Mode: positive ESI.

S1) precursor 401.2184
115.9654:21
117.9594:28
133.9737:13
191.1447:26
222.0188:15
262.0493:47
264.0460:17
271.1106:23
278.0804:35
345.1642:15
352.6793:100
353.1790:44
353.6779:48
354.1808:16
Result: Likely metal adduct ion. (p = 0.53). Elutes at 11.4 min.

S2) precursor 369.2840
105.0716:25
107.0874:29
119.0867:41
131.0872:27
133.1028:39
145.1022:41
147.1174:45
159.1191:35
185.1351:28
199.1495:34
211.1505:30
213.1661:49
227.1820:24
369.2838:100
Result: Fragments with one fitting formula: 147.1174 C11H15+. No formula scored well. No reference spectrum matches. Elutes at 6.0 min.

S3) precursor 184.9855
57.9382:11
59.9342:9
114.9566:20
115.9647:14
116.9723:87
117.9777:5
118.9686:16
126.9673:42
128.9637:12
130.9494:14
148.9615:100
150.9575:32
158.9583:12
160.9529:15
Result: Likely inorganic or metal-containing ion. (p = 0.80). Elutes at 11.5 min.

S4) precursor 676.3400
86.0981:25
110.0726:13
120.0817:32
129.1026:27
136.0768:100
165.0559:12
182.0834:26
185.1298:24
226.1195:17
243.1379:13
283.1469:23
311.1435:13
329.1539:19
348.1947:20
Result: No formula scored well. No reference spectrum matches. Elutes at 3.7 min.

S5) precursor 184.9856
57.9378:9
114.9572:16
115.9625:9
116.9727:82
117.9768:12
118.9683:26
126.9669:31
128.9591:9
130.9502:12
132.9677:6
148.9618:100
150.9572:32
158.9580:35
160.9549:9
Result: Likely inorganic or metal-containing ion. (p = 0.80). Elutes at 10.9 min.

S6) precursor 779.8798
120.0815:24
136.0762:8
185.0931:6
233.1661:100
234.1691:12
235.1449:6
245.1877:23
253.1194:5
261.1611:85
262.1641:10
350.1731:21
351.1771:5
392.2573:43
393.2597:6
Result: Fragments with one fitting formula: 136.0762 C8H10NO+. No formula scored well. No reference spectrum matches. Elutes at 3.8 min.

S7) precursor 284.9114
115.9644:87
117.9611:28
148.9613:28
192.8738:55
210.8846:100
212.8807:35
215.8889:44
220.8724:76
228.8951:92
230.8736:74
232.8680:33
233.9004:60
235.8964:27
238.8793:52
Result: Likely inorganic or metal-containing ion. (p = 0.80). Elutes at 10.8 min.

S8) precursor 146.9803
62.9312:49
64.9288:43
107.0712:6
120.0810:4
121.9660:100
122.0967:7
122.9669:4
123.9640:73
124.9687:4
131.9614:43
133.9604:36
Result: Likely inorganic or metal-containing ion. (p = 0.80). Elutes at 12.1 min.

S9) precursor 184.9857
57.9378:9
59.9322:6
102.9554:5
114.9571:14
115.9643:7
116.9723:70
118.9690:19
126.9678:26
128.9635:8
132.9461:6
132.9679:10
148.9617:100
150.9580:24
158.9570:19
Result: Likely inorganic or metal-containing ion. (p = 0.80). Elutes at 10.7 min.

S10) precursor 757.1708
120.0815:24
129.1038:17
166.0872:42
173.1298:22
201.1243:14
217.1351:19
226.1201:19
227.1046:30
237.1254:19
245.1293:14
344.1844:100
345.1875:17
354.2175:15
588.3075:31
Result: No formula scored well. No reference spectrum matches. Elutes at 3.7 min.

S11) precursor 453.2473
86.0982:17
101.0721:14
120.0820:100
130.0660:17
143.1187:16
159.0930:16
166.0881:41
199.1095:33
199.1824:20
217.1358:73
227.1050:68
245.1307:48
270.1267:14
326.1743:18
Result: Tentative composition C23H34N4NaO4+. This ion alone may not settle the call. Elutes at 4.1 min.

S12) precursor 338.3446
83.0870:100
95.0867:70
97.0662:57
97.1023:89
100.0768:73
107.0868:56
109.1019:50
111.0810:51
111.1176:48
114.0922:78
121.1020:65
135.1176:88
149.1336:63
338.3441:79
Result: Fragments with one fitting formula: 111.0810 C7H11O+. No formula scored well. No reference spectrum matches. Elutes at 9.2 min.

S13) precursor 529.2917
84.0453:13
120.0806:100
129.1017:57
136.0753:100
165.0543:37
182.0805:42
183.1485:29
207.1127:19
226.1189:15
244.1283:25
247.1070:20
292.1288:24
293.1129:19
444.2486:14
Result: No formula scored well. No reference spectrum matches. Elutes at 3.6 min.

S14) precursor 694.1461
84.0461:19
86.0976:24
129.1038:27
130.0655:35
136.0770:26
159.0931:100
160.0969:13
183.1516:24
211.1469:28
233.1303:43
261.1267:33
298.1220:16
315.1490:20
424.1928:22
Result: Fragments with one fitting formula: 130.0655 C9H8N+. Often a marker: 130.0655 (indole methylene); isomers are possible. No formula scored well. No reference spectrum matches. Elutes at 4.2 min.

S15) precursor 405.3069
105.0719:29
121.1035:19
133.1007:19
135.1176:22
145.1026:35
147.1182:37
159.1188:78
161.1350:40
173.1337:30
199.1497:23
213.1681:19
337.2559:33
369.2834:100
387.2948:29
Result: Fragments with one fitting formula: 133.1007 C10H13+. No formula scored well. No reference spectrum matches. Elutes at 5.8 min.

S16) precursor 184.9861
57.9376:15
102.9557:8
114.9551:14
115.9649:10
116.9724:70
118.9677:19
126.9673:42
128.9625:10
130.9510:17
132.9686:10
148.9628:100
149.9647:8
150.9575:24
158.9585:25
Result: Likely inorganic or metal-containing ion. (p = 0.80). Elutes at 10.6 min.

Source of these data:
Organism or sample type: Mus musculus
Mass spectrometer: impact
Sample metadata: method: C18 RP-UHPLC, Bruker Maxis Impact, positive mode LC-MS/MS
